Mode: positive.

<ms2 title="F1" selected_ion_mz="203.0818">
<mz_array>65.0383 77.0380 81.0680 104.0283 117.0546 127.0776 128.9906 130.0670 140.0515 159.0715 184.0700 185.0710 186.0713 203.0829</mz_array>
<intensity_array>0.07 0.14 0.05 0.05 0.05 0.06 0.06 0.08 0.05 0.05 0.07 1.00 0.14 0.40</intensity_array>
<ion>"C5H5+" "C6H5+ phenyl" "" "" "" "" "" "" "" "" "" "C11H9N2O+ (H2O lost)" "" "C11H11N2O2+ (precursor)"</ion>
</ms2>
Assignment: [M+H]+ of C11H10N2O2, probably Vasicinone, O=c1c2ccccc2nc2n1CCC2O. Likely class: Diazanaphthalenes. This scan alone may not settle the call. Estimated probability 0.83. Elutes at 10.5 min.
Chance of each structure for C11H10N2O2 [M+H]+: Vasicinone, O=c1c2ccccc2nc2n1CCC2O, p=0.83; something else, p=0.17

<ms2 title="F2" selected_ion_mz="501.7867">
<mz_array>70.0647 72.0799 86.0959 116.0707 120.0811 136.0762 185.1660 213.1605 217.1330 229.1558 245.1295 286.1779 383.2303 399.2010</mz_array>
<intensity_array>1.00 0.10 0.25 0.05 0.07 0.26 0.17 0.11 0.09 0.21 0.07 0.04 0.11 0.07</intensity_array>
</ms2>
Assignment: Fragments with one fitting formula: 136.0762 C8H10NO+, 120.0811 C8H10N+, 70.0647 C4H8N+. Commonly read as 136.0762 (tyrosine immonium), 70.0647 (proline immonium), though other structures fit. No confident formula. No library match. Elutes at 10.5 min.

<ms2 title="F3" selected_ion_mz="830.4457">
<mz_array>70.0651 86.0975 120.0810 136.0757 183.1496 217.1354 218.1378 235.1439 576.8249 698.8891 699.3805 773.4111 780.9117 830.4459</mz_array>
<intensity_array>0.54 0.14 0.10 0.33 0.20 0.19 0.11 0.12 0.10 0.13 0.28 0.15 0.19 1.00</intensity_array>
<ion>"C4H8N+" "C5H12N+" "C8H10N+" "C8H10NO+" "C10H19N2O+" "" "" "C13H19N2O2+" "" "" "" "C43H57N4O9+ (CH3N3 lost)" "" "C44H60N7O9+ (precursor)"</ion>
</ms2>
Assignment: Best ion formula, uncertain: C44H60N7O9+. Estimated probability 0.60. Elutes at 10.5 min.

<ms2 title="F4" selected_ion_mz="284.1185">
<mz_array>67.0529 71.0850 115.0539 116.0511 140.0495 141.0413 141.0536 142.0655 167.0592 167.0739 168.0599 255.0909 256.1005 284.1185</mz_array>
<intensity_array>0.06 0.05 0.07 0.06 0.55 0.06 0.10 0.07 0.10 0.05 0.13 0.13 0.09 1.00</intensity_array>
<ion>"" "" "C9H7+" "" "C10H6N+" "" "" "C10H8N+" "" "" "" "" "C18H12N2+•" "C19H14N3+ (precursor)"</ion>
</ms2>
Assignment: Likely formula C19H13N3 ([M+H]+, ion C19H14N3+). Estimated probability 0.84. Elutes at 10.5 min.
Chance of each structure for C19H13N3 [M+H]+: Eudistomin U, c1ccc2c(-c3nccc4c3[nH]c3ccccc34)c[nH]c2c1, p=0.29; Marinoquinoline E, c1ccc2c(c1)nc(-c1c[nH]c3ccccc13)c1[nH]ccc12, p=0.11; 1-(2H-indol-3-yl)-9H-pyrido[3,4-b]indole, c1ccc2c(c1)=NCC=2c1nccc2c1[nH]c1ccccc12, p=0.09; something else, p=0.51

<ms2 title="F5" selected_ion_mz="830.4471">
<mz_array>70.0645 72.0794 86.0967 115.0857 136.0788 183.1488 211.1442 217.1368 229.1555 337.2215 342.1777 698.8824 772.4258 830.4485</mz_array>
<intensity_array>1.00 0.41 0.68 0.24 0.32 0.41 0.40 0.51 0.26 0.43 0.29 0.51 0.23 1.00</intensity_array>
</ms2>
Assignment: Fragments with one fitting formula: 86.0967 C5H12N+. Commonly read as 86.0967 (leucine or isoleucine immonium), though other structures fit. No confident formula. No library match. Elutes at 10.5 min.

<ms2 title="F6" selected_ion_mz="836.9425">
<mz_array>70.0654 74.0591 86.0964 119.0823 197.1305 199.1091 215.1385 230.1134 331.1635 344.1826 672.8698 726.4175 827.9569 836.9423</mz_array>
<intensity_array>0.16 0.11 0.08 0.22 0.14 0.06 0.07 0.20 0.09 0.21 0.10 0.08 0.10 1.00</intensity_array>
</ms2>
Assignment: Fragments with one fitting formula: 119.0823 C4H11N2O2+, 86.0964 C5H12N+, 70.0654 C4H8N+. Commonly read as 86.0964 (leucine or isoleucine immonium), 70.0654 (proline immonium), though other structures fit. No confident formula. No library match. Elutes at 10.5 min.

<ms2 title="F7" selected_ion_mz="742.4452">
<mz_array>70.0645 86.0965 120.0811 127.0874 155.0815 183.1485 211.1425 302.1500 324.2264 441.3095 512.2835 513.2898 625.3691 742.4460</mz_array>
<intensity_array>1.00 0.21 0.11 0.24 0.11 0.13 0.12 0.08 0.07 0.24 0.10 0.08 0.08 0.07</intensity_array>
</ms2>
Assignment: Fragments with one fitting formula: 155.0815 C7H11N2O2+, 127.0874 C6H11N2O+, 120.0811 C8H10N+, 86.0965 C5H12N+. Commonly read as 86.0965 (leucine or isoleucine immonium), though other structures fit. No confident formula. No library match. Elutes at 10.5 min.

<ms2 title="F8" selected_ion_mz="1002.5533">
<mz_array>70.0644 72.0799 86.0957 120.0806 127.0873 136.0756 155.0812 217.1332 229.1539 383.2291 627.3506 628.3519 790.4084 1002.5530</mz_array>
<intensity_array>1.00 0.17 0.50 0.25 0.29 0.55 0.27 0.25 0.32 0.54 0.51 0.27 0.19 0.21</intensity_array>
<ion>"C4H8N+" "C4H10N+" "C5H12N+" "C8H10N+" "C6H11N2O+" "C8H10NO+" "C7H11N2O2+" "C13H17N2O+" "" "" "" "" "" "C49H72N13O10+ (precursor)"</ion>
</ms2>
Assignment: Best ion formula, uncertain: C49H72N13O10+. Estimated probability 0.56. Elutes at 10.5 min.

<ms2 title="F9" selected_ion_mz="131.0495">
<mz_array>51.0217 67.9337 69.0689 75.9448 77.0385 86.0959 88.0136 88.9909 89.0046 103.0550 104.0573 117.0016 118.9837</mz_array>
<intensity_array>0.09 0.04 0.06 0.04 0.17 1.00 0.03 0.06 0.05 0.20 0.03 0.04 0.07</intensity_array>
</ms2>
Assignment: Neutral losses: CO to 103.0550. Fragments with one fitting formula: 103.0550 C8H7+, 77.0385 C6H5+. No confident formula. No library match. Elutes at 10.5 min.

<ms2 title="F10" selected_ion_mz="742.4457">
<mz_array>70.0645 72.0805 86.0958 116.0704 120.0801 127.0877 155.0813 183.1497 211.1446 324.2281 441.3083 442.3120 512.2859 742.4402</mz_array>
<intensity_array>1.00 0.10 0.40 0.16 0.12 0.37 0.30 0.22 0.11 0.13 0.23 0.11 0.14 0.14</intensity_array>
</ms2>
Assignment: Fragments with one fitting formula: 116.0704 C5H10NO2+, 72.0805 C4H10N+. No confident formula. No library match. Elutes at 10.5 min.

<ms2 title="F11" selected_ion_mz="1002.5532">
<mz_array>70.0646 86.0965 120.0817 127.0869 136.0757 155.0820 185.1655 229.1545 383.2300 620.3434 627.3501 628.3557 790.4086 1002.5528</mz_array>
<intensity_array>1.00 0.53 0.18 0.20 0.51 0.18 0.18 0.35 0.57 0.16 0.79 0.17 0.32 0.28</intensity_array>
<ion>"C4H8N+" "C5H12N+" "C8H10N+" "C6H11N2O+" "C8H10NO+" "C7H11N2O2+" "C10H21N2O+" "C11H21N2O3+" "" "" "" "" "" "C49H72N13O10+ (precursor)"</ion>
</ms2>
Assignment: Best ion formula, uncertain: C49H72N13O10+. Estimated probability 0.56. Elutes at 10.5 min.

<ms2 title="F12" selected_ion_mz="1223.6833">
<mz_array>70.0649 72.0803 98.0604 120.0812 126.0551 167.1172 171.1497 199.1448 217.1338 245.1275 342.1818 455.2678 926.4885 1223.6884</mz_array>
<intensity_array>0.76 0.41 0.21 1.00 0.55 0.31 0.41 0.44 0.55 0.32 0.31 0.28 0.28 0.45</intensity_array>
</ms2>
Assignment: Fragments with one fitting formula: 171.1497 C9H19N2O+, 126.0551 C6H8NO2+, 120.0812 C8H10N+, 98.0604 C5H8NO+, 72.0803 C4H10N+, 70.0649 C4H8N+. Commonly read as 120.0812 (phenylalanine immonium), 70.0649 (proline immonium), though other structures fit. No confident formula. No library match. Elutes at 10.5 min.

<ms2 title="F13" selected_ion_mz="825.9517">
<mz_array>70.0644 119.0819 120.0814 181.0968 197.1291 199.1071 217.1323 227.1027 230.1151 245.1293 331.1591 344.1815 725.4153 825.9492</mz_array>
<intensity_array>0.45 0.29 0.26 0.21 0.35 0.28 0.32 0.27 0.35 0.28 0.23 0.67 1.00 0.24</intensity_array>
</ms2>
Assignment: Fragments with one fitting formula: 120.0814 C8H10N+, 119.0819 C4H11N2O2+. Commonly read as 120.0814 (phenylalanine immonium), though other structures fit. No confident formula. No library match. Elutes at 10.5 min.

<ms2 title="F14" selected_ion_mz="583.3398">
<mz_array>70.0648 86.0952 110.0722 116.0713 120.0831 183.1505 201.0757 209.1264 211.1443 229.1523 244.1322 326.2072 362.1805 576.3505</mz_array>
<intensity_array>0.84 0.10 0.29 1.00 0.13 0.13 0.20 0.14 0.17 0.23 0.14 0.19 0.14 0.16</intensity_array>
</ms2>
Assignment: Fragments with one fitting formula: 116.0713 C5H10NO2+, 70.0648 C4H8N+. Commonly read as 70.0648 (proline immonium), though other structures fit. No confident formula. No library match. Elutes at 10.5 min.

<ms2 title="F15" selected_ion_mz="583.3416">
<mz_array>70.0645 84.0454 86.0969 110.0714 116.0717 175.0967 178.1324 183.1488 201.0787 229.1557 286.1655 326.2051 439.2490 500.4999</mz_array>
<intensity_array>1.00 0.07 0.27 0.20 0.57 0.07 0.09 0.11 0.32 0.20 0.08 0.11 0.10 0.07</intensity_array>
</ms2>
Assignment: Fragments with one fitting formula: 110.0714 C5H8N3+, 86.0969 C5H12N+. Commonly read as 110.0714 (histidine immonium), 86.0969 (leucine or isoleucine immonium), though other structures fit. No confident formula. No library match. Elutes at 10.5 min.

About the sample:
Source: Pseudomonas aeruginosa
MS platform: timsTOF Pro
Study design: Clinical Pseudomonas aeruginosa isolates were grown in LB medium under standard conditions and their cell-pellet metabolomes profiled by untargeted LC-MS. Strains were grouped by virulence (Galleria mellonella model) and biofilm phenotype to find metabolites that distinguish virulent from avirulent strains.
Strain: isolate MHH16563
Time: grown to OD600 about 2
Extract: methanol
Medium: LB medium
Method: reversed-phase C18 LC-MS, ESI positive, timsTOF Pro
Material: bacterial cell pellet
Study: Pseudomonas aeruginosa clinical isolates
